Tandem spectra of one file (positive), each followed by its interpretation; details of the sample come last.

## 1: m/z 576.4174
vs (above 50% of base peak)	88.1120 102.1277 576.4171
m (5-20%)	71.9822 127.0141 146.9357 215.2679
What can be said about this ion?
No formula scored well. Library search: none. It comes off at 17.7 min. Energy setting: 21.

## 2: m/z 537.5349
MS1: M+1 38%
vs (above 50% of base peak)	282.2790 [C18H36NO+] 537.5349 [precursor]
s (20-50%)	281.2949 [C18H37N2+] 299.3058 [C18H39N2O+]
w (below 5%)	58.9229 64.9775 149.8909 319.3724 328.6788
Which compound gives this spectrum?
[M+H]+ of C34H68N2O2; probably N-[2-(hexadecanoylamino)ethyl]hexadecanamide, CCCCCCCCCCCCCCCC(=O)NCCNC(=O)CCCCCCCCCCCCCCC or a near isomer. Likely class: Fatty Acyls. It comes off at 17.6 min. Energy setting: 21.
Ranked candidates for C34H68N2O2 [M+H]+: N-[2-(hexadecanoylamino)ethyl]hexadecanamide, CCCCCCCCCCCCCCCC(=O)NCCNC(=O)CCCCCCCCCCCCCCC, p=72% | 2-hexyl-N-[2-(2-hexyldecanoylamino)ethyl]decanamide, CCCCCCCCC(CCCCCC)C(=O)NCCNC(=O)C(CCCCCC)CCCCCCCC, p=4% | not listed, p=24%

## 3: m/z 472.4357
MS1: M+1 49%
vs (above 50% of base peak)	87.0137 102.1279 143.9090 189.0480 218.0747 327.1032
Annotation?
Best ion formula, uncertain: C28H58NO4+. A better scan would help confirm this. Much of the strong signal is not assigned to this ion. It comes off at 17.7 min. Energy setting: 21.

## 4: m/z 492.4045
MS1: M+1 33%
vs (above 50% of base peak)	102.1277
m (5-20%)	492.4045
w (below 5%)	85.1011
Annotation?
Best ion formula, uncertain: C30H54NO4+. A better scan would help confirm this. It comes off at 17.8 min. Energy setting: 21.

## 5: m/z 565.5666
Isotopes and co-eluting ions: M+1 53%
vs (above 50% of base peak)	565.5663 [precursor]
s (20-50%)	282.2793 [C18H36NO+] 310.3102 [C20H40NO+] 327.3365 [C20H43N2O+]
m (5-20%)	281.2947 [C18H37N2+] 299.3049 [C18H39N2O+] 309.3255 [C20H41N2+]
w (below 5%)	104.9692 122.1417 520.9388
Annotation?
[M+H]+ of C36H72N2O2; probably N-[2-(hexadecanoylamino)ethyl]octadecanamide, CCCCCCCCCCCCCCCCCC(=O)NCCNC(=O)CCCCCCCCCCCCCCC or a near isomer. It comes off at 17.7 min. Energy setting: 21.
Ranked candidates for C36H72N2O2 [M+H]+: N-[2-(hexadecanoylamino)ethyl]octadecanamide, CCCCCCCCCCCCCCCCCC(=O)NCCNC(=O)CCCCCCCCCCCCCCC, p=72% | not listed, p=28%

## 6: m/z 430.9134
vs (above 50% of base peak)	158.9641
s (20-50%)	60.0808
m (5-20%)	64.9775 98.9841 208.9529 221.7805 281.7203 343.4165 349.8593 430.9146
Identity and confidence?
Likely inorganic or metal-containing ion. The spectrum may be mixed. It comes off at 17.7 min. Energy setting: 21.

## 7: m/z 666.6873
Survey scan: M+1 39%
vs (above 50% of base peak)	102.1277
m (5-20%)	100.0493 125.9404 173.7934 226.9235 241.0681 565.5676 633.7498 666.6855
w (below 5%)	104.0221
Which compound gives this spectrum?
Ranked ion formulas (unconfirmed): C42H88N3O2+ 0.22. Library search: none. It comes off at 17.8 min. Energy setting: 21.

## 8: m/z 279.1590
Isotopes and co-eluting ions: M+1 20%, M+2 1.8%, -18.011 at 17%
vs (above 50% of base peak)	149.0232 [C8H5O3+]
s (20-50%)	167.0339 [C8H7O4+]
m (5-20%)	57.0699 [C4H9+] 71.0855 [C5H11+] 279.1585 [precursor]
w (below 5%)	209.0804
What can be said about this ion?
Tentatively MEHP, CCCCC(CC)COC(=O)c1ccccc1C(=O)O (C16H22O4, [M+H]+). Likely class: Benzene and substituted derivatives. It comes off at 17.6 min. Energy setting: 21.
Ranked candidates for C16H22O4 [M+H]+: MEHP, CCCCC(CC)COC(=O)c1ccccc1C(=O)O, p=67% | Octyl hydrogen phthalate, CCCCCCCCOC(=O)c1ccccc1C(=O)O, p=4% | not listed, p=29%

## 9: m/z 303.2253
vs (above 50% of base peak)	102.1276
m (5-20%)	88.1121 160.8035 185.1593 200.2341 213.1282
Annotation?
No formula scored well. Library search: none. It comes off at 17.7 min. Energy setting: 21.

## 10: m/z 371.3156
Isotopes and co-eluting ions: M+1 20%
vs (above 50% of base peak)	129.0545 [C6H9O3+] 147.0653 [C6H11O4+]
s (20-50%)	57.0700 [C4H9+ from *CCCC] 111.0441 [C6H7O2+] 259.1905 [C14H27O4+ from *OC(=O)CCCCC(=O)OCC(CC)CCCC] 355.0706 371.3164 [precursor]
m (5-20%)	73.0471 196.2083 197.8871
Which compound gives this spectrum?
[M+H]+ of C22H42O4, probably Di(2-ethylhexyl) adipate, CCCCC(CC)COC(=O)CCCCC(=O)OCC(CC)CCCC. Likely class: Fatty Acyls. It comes off at 17.6 min. Energy setting: 21.
Ranked candidates for C22H42O4 [M+H]+: Di(2-ethylhexyl) adipate, CCCCC(CC)COC(=O)CCCCC(=O)OCC(CC)CCCC, p=88% | Dioctyl adipate, CCCCCCCCOC(=O)CCCCC(=O)OCCCCCCCC, p=3% | not listed, p=9%

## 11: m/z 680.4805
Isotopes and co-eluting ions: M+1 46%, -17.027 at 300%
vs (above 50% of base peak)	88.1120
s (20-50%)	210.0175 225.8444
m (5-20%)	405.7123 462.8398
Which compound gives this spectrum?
Best ion formula, uncertain: C42H67NO4P+. A better scan would help confirm this. It comes off at 17.7 min. Energy setting: 21.

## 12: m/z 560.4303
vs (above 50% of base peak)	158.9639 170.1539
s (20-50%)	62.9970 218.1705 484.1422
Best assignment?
Best ion formula, uncertain: C34H58NO5+. A better scan would help confirm this. Much of the strong signal is not assigned to this ion. It comes off at 17.7 min. Energy setting: 21.

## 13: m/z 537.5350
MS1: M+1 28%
vs (above 50% of base peak)	282.2793 [C18H36NO+] 537.5352 [precursor]
s (20-50%)	281.2950 [C18H37N2+] 299.3058 [C18H39N2O+]
w (below 5%)	117.0399 119.9669 324.9178 398.2804 531.9746
Annotation?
[M+H]+ of C34H68N2O2; probably N-[2-(hexadecanoylamino)ethyl]hexadecanamide, CCCCCCCCCCCCCCCC(=O)NCCNC(=O)CCCCCCCCCCCCCCC or a near isomer. Likely class: Fatty Acyls. It comes off at 17.8 min. Energy setting: 21.
Ranked candidates for C34H68N2O2 [M+H]+: N-[2-(hexadecanoylamino)ethyl]hexadecanamide, CCCCCCCCCCCCCCCC(=O)NCCNC(=O)CCCCCCCCCCCCCCC, p=71% | 2-hexyl-N-[2-(2-hexyldecanoylamino)ethyl]decanamide, CCCCCCCCC(CCCCCC)C(=O)NCCNC(=O)C(CCCCCC)CCCCCCCC, p=4% | not listed, p=25%

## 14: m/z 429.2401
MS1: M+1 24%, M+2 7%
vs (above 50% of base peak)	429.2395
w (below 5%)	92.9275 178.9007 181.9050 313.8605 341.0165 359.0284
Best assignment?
Likely siloxane background ion. A better scan would help confirm this. It comes off at 17.6 min. Energy setting: 21.

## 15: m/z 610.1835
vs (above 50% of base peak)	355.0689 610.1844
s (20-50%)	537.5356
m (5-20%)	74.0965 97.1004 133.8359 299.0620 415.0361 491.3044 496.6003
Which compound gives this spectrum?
Likely siloxane background ion. A better scan would help confirm this. The spectrum may be mixed. It comes off at 17.7 min. Energy setting: 21.

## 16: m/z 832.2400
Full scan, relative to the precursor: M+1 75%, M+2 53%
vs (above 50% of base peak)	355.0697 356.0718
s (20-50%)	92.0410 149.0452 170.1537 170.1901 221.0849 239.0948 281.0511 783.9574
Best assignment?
No formula scored well. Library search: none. It comes off at 17.7 min. Energy setting: 21.

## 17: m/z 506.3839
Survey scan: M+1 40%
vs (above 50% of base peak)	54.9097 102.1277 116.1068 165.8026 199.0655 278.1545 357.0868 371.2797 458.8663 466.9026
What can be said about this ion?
Best ion formula, uncertain: C30H52NO5+. Much of the strong signal is not assigned to this ion. It comes off at 17.7 min. Energy setting: 21.

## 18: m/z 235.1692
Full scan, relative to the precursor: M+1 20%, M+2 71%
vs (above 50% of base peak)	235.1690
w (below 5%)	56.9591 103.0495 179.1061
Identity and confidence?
Best ion formula, uncertain: C15H23O2+. It comes off at 17.7 min. Energy setting: 21.

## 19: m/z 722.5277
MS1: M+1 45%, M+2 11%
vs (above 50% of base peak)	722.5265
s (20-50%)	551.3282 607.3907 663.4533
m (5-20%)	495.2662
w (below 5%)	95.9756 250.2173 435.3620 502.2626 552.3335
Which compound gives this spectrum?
Neutral losses: C3H9N to 663.4533. Ranked ion formulas (unconfirmed): C45H73NO4P+ 0.20. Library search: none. It comes off at 17.7 min. Energy setting: 21.

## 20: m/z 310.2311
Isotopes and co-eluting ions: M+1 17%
vs (above 50% of base peak)	310.2311 [precursor]
s (20-50%)	125.1072 [C7H13N2+] 207.1855 [C13H23N2+]
What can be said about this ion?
Tentatively N,N'-dicyclohexylthiomorpholine-4-carboximidamide, C1CCC(N=C(NC2CCCCC2)N2CCSCC2)CC1 (C17H31N3S, [M+H]+). A better scan would help confirm this. It comes off at 17.7 min. Energy setting: 21.
Ranked candidates for C17H31N3S [M+H]+: N,N'-dicyclohexylthiomorpholine-4-carboximidamide, C1CCC(N=C(NC2CCCCC2)N2CCSCC2)CC1, p=52% | not listed, p=48%

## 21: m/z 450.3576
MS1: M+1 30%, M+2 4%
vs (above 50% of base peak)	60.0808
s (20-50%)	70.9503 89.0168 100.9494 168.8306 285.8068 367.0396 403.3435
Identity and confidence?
The ion is C27H48NO4+. A better scan would help confirm this. Much of the strong signal is not assigned to this ion. It comes off at 17.8 min. Energy setting: 21.

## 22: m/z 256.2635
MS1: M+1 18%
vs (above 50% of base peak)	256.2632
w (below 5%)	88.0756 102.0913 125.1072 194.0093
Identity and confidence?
The ion is C16H34NO+. May be an in-source fragment. It comes off at 17.7 min. Energy setting: 21.

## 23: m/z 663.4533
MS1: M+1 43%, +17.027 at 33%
vs (above 50% of base peak)	495.2656 [C30H40O4P+] 551.3282 [C34H48O4P+] 663.4531 [precursor]
s (20-50%)	607.3906 [C38H56O4P+ loss of C4H8]
m (5-20%)	439.2032 [C26H32O4P+]
w (below 5%)	496.2687
Annotation?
[M+H]+ of C42H63O4P, probably Tris(2,4-di-tert-butylphenyl)phosphate, CC(C)(C)c1ccc(OP(=O)(Oc2ccc(C(C)(C)C)cc2C(C)(C)C)Oc2ccc(C(C)(C)C)cc2C(C)(C)C)c(C(C)(C)C)c1. Likely class: Organic phosphoric acids and derivatives. It comes off at 17.7 min. Energy setting: 21.
Ranked candidates for C42H63O4P [M+H]+: Tris(2,4-di-tert-butylphenyl)phosphate, CC(C)(C)c1ccc(OP(=O)(Oc2ccc(C(C)(C)C)cc2C(C)(C)C)Oc2ccc(C(C)(C)C)cc2C(C)(C)C)c(C(C)(C)C)c1, p=81% | not listed, p=19%

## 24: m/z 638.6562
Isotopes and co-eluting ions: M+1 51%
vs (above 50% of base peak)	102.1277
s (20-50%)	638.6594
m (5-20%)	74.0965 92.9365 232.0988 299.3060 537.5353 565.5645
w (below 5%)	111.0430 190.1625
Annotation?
Ranked ion formulas (unconfirmed): C40H84N3O2+ 0.30. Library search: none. It comes off at 17.8 min. Energy setting: 21.

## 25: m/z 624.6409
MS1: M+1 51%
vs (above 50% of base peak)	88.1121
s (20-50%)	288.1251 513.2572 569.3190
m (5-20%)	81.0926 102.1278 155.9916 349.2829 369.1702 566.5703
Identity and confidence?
No formula scored well. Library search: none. It comes off at 17.7 min. Energy setting: 21.

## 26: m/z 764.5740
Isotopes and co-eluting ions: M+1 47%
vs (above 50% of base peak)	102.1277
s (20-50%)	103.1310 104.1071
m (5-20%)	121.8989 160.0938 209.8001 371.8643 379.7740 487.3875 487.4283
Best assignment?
No formula scored well. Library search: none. It comes off at 17.7 min. Energy setting: 21.

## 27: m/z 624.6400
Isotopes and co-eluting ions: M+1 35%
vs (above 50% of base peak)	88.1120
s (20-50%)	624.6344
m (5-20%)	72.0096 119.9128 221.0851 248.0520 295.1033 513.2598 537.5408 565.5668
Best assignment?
Neutral losses: C3H9N to 565.5668. No formula scored well. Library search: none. It comes off at 17.7 min. Energy setting: 21.

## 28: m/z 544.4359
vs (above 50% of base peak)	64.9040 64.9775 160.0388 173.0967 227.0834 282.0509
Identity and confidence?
Best ion formula, uncertain: C34H58NO4+. It comes off at 17.8 min. Energy setting: 21.

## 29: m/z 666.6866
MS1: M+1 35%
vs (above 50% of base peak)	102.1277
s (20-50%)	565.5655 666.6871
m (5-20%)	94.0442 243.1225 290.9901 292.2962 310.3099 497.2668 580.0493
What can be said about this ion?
Ranked ion formulas (unconfirmed): C42H88N3O2+ 0.23. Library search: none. It comes off at 17.7 min. Energy setting: 21.

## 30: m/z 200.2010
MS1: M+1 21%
vs (above 50% of base peak)	200.2008 [precursor]
s (20-50%)	140.1433 [C9H18N+ loss of C3H8O]
What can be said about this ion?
C12H26NO+; most likely C12H25NO as [M+H]+. No structure assigned. It comes off at 17.7 min. Energy setting: 21.

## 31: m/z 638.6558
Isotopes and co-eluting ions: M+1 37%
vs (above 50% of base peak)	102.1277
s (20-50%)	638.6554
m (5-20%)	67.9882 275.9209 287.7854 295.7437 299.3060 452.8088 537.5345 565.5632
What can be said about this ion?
Ranked ion formulas (unconfirmed): C40H84N3O2+ 0.49. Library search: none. It comes off at 17.7 min. Energy setting: 21.

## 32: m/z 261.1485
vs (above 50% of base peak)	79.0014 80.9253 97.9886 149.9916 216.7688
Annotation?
The ion is C16H21O3+. This ion alone may not settle the call. It comes off at 17.7 min. Energy setting: 21.

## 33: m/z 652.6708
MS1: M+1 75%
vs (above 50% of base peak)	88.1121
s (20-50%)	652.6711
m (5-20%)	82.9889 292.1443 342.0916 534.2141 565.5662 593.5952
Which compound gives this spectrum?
Ranked ion formulas (unconfirmed): C41H86N3O2+ 0.27. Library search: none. It comes off at 17.7 min. Energy setting: 21.

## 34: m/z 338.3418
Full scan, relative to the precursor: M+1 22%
vs (above 50% of base peak)	338.3416 [precursor]
m (5-20%)	256.2632 [C16H34NO+ loss of C6H10]
w (below 5%)	83.0855 [C6H11+] 109.1014 [C8H13+] 207.1862 303.3051 [C22H39+ loss of H2O + NH3] 321.3157 [C22H41O+ loss of NH3]
What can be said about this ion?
C22H44NO+; most likely C22H43NO as [M+H]+. No structure assigned. It comes off at 17.8 min. Energy setting: 21.
Ranked candidates for C22H43NO [M+H]+: N-cyclohexylhexadecanamide, CCCCCCCCCCCCCCCC(=O)NC1CCCCC1, p=11% | not listed, p=89%

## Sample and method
Organism or sample type: Homo sapiens; human cytomegalovirus
Acquired on: Thermo Orbitrap Exploris 240
Time: 72 hours post infection
Treatment: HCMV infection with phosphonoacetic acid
Material: cultured primary fibroblast cells
Method: positive mode, reversed phase C18
Dose: 100 ug/mL
Strain: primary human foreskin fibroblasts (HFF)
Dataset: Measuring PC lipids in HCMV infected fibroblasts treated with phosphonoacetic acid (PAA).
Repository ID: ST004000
